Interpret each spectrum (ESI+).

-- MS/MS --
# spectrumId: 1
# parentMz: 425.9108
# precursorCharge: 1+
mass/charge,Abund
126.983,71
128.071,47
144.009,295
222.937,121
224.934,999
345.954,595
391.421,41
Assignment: Likely inorganic or metal-containing ion. Eluted at 2.5 min.

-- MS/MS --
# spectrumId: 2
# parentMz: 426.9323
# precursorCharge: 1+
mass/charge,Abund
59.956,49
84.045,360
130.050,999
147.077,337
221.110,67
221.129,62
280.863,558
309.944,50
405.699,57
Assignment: Fragments with one fitting formula: 147.077 C5H11N2O3+, 130.050 C5H8NO3+, 84.045 C4H6NO+. Often a marker: 84.045 (glutamate or glutamine fragment); isomers are possible. Eluted at 2.6 min.

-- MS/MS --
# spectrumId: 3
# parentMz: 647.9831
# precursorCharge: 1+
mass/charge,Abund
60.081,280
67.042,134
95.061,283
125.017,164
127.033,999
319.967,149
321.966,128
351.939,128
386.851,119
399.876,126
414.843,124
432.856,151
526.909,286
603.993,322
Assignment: Neutral losses: CO2 to 603.993. Fragments with one fitting formula: 95.061 C5H7N2+. Eluted at 2.7 min.

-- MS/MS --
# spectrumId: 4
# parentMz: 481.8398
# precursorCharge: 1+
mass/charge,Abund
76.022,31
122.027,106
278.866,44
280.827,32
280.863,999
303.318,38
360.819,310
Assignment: Likely inorganic or metal-containing ion. Eluted at 2.9 min.

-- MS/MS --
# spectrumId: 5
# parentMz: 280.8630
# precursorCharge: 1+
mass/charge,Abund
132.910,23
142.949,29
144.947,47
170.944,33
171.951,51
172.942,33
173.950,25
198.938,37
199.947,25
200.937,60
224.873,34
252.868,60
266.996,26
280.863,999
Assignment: Likely inorganic or metal-containing ion. Eluted at 3.0 min.

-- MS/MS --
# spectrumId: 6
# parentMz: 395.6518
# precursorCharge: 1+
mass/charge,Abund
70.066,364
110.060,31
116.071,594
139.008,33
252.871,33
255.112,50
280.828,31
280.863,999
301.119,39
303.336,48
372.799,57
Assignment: Fragments with one fitting formula: 116.071 C5H10NO2+, 70.066 C4H8N+. Often a marker: 70.066 (proline immonium); isomers are possible. Eluted at 3.2 min.

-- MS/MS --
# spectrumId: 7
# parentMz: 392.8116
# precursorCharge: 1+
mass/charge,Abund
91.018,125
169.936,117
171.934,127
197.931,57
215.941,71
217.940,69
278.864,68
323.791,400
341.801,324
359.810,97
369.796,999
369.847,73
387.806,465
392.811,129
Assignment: Likely inorganic or metal-containing ion. Eluted at 3.2 min.

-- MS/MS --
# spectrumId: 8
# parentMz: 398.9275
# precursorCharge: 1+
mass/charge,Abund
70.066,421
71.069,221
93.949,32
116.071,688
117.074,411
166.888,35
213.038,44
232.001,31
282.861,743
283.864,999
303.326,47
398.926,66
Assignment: Fragments with one fitting formula: 116.071 C5H10NO2+, 70.066 C4H8N+. Often a marker: 70.066 (proline immonium); isomers are possible. Eluted at 3.2 min.

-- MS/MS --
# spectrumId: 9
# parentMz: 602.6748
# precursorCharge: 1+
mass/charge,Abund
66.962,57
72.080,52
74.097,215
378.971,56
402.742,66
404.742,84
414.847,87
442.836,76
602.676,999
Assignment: Likely inorganic or metal-containing ion. Eluted at 3.3 min.

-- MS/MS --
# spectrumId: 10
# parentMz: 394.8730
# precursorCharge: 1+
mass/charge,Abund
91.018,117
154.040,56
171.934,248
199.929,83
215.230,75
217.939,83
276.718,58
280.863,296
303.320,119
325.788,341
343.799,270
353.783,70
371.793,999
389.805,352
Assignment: Likely inorganic or metal-containing ion. Eluted at 3.3 min.

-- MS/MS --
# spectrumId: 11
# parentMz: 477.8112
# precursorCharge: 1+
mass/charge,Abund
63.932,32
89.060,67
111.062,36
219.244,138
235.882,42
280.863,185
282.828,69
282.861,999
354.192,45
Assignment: Likely inorganic or metal-containing ion. Eluted at 3.4 min.

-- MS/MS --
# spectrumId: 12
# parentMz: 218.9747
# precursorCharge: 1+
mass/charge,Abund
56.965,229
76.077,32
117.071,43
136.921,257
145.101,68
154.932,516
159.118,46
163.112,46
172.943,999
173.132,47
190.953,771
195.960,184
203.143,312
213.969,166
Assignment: Likely inorganic or metal-containing ion. Eluted at 3.4 min.

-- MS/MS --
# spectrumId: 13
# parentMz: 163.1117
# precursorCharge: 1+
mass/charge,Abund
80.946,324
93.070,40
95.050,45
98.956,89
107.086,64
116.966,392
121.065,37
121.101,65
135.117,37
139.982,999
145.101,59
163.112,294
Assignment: Ion formula probably C11H15O+. Much of the strong signal is not assigned to this ion. Eluted at 3.4 min.

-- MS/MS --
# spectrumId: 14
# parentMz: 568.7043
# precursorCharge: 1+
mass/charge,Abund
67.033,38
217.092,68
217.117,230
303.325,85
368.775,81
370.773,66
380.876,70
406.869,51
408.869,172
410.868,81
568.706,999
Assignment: Likely inorganic or metal-containing ion. Eluted at 3.4 min.

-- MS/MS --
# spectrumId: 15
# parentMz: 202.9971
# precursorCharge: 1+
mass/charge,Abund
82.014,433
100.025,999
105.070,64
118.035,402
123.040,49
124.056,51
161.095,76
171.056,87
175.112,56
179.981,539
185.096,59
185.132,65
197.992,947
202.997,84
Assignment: Probably not a sample metabolite as such: magnesium adduct ion, MgC4H7N2O4S+. Eluted at 3.5 min.

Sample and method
Source given for the study: environmental samples
Mass spectrometer: Q Exactive HF
Preparation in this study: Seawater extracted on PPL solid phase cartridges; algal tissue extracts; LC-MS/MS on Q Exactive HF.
Run details: setting: kelp forest site 1; material: algal tissue extract
Title: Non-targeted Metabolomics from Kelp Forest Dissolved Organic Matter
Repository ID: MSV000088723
